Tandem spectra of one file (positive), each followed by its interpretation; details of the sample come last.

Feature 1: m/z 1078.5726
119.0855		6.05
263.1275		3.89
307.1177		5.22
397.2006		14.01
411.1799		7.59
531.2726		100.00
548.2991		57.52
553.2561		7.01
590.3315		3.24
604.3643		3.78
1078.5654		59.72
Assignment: Best ion formula, uncertain: C66H80NO12+. Another ion of the same compound would help confirm this. Some main peaks are unassigned, so the spectrum may be mixed. RT = 128 s

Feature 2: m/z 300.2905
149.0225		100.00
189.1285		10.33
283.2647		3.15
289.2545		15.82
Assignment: Best ion formula, uncertain: C18H38NO2+. Some main peaks are unassigned, so the spectrum may be mixed. RT = 141 s

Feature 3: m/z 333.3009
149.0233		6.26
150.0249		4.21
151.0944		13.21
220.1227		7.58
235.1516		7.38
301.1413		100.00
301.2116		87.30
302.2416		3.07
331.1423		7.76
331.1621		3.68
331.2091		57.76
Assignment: Best ion formula, uncertain: C19H41O4+. This scan alone may not settle the call. Some main peaks are unassigned, so the spectrum may be mixed. RT = 134 s

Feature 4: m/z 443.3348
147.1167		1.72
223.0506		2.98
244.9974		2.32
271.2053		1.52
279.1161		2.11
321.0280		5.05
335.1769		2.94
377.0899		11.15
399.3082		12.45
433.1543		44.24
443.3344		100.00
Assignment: Best ion formula, uncertain: C23H48NaO6+. Another ion of the same compound would help confirm this. RT = 129 s

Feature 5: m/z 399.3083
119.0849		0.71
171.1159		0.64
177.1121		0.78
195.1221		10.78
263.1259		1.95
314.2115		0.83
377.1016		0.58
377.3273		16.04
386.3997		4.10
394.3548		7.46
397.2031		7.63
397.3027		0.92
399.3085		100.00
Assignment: Composition C21H44NaO5+; not identified further. Another ion of the same compound would help confirm this. RT = 129 s

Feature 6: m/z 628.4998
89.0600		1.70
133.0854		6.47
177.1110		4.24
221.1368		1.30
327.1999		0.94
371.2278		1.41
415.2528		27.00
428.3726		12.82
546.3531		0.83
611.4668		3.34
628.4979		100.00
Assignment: Likely formula C32H66O10 ([M+NH4]+, ion C32H70NO10+). RT = 135 s.
Annotated peaks: m/z 89.0600 C4H9O2+ | m/z 133.0854 C6H13O3+ | m/z 177.1110 C8H17O4+ | m/z 221.1368 C10H21O5+ | m/z 371.2278 C16H35O9+ | m/z 415.2528 C18H39O10+ | m/z 628.4979 precursor
Chance of each structure for C32H66O10 [M+NH4]+: CCCCCCCCCCCCCCOCCOCCOCCOCCOCCOCCOCCOCCOCCO: 0.39 | CCCCCCCCCCCCC(C)OCCOCCOCCOCCOCCOCCOCCOCCOCCO (in silico): 0.04 | none of these: 0.57

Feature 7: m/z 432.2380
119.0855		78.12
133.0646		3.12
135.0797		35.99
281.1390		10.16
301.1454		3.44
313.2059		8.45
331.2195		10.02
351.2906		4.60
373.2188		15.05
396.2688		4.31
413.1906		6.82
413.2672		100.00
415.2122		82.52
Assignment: Best ion formula, uncertain: C24H34NO6+. The call may need more than this one scan. RT = 139 s.
Annotated peaks: m/z 119.0855 C9H11+ | m/z 135.0797 C9H11O+ | m/z 281.1390 C15H21O5+ (loss of C9H13NO) | m/z 415.2122 C24H31O6+ (loss of NH3)

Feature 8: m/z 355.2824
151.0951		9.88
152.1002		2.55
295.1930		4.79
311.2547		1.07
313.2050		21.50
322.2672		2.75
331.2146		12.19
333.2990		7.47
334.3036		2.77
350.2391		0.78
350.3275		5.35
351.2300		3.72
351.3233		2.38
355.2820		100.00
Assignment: Best ion formula, uncertain: C19H40NaO4+. RT = 137 s

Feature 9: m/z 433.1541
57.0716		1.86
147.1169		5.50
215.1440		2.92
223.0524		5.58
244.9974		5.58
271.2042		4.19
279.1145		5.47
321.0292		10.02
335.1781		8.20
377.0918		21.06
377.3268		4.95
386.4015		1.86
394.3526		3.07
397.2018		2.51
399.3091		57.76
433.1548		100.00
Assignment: Neutral losses: C4H8 to 377.0918, H3PO4 to 335.1781. Small ions: 147.1169 C11H15+. RT = 129 s

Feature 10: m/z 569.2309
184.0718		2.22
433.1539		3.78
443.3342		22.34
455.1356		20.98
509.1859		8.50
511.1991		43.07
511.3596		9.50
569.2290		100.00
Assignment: Best ion formula, uncertain: C33H38KO6+. Another ion of the same compound would help confirm this. RT = 130 s

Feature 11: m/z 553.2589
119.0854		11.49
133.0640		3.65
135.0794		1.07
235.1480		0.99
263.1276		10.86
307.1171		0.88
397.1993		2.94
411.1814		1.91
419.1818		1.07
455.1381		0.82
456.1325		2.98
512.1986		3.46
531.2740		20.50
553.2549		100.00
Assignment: Likely formula C33H38O6 ([M+Na]+, ion C33H38NaO6+). Another ion of the same compound would help confirm this. RT = 127 s.
Annotated peaks: m/z 119.0854 C9H11+ | m/z 133.0640 C9H9O+ | m/z 135.0794 C9H11O+ | m/z 235.1480 C18H19+ | m/z 263.1276 C15H19O4+ | m/z 307.1171 C16H19O6+ | m/z 411.1814 C24H27O6+ (loss of C9H11Na) | m/z 419.1818 C24H28NaO5+ (loss of C9H10O) | m/z 553.2549 precursor

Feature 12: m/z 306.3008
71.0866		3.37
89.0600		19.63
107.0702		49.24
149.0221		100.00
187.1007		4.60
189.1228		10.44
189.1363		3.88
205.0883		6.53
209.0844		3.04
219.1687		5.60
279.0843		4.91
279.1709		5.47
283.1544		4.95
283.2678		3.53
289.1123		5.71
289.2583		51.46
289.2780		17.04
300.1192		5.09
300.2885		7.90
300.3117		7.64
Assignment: Composition C17H40NO3+; not identified further. This scan alone may not settle the call. RT = 142 s

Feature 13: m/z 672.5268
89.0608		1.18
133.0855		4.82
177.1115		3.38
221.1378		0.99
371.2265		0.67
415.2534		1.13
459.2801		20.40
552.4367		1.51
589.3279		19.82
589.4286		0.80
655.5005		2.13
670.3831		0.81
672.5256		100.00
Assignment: Best ion formula, uncertain: C34H74NO11+. RT = 132 s.
Annotated peaks: m/z 133.0855 C6H13O3+ | m/z 177.1115 C8H17O4+ | m/z 221.1378 C10H21O5+ | m/z 415.2534 C18H39O10+ | m/z 459.2801 C20H43O11+ | m/z 655.5005 C34H71O11+ (loss of NH3) | m/z 672.5256 precursor
Chance of each structure for C34H70O11 [M+NH4]+: CCCCCCCCCCCCCCOCCOCCOCCOCCOCCOCCOCCOCCOCCOCCO: 0.16 | CCCCCCCCCCCCC(C)OCCOCCOCCOCCOCCOCCOCCOCCOCCOCCO (in silico): 0.04 | none of these: 0.80

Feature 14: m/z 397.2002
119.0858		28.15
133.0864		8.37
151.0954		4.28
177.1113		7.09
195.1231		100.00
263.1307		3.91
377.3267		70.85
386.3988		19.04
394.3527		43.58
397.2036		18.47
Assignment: Best ion formula, uncertain: C24H29O5+. The call may need more than this one scan. RT = 129 s

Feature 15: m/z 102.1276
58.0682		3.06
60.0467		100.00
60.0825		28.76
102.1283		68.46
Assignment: Best ion formula, uncertain: C6H16N+. Some main peaks are unassigned, so the spectrum may be mixed. RT = 144 s

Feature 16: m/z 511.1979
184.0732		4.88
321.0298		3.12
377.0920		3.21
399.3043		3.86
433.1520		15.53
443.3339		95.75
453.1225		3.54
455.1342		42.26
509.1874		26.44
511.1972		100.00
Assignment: Neutral losses: C4H8 to 455.1342, C6H6 to 433.1520. RT = 129 s

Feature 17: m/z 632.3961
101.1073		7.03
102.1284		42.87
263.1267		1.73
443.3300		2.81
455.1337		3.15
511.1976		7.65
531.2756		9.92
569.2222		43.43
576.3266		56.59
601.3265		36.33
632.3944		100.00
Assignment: Small ions: 102.1284 C6H16N+, 101.1073 C5H13N2+. RT = 130 s

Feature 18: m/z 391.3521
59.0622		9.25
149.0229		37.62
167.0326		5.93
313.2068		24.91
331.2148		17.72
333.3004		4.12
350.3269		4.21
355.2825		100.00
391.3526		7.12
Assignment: Composition C21H47N2O4+; not identified further. Another ion of the same compound would help confirm this. Some main peaks are unassigned, so the spectrum may be mixed. RT = 137 s

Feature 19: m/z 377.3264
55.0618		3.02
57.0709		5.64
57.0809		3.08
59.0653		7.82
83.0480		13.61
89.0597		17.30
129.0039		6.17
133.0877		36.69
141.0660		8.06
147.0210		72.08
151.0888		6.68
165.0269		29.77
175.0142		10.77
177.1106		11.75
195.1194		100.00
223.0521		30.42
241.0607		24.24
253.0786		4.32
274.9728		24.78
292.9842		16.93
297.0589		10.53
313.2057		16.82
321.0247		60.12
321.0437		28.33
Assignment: Likely formula C21H44O5 ([M+H]+, ion C21H45O5+). Some main peaks are unassigned, so the spectrum may be mixed. RT = 128 s

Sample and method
Method: QTOF positive mode
Run type: pooled QC
Dataset: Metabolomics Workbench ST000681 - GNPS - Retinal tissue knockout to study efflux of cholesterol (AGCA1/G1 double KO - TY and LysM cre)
